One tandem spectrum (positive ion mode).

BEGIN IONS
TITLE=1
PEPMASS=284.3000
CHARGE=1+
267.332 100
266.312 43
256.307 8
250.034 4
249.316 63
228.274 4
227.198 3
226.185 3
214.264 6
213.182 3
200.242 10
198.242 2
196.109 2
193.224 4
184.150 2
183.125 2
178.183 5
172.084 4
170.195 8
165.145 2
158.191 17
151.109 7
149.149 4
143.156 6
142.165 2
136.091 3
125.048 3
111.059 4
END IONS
No confident formula. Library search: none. RT = 55.0 min

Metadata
Organism or sample type: Mus musculus
MS platform: LTQ Orbitrap Velos
Preparation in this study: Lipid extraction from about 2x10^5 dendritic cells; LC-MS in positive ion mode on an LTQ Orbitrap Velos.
Time: 0 h
Method: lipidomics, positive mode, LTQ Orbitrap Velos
Material: dendritic cells
Treatment: untreated
Data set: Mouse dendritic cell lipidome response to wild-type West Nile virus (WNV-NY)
Keywords: omics, proteomics, West Nile virus
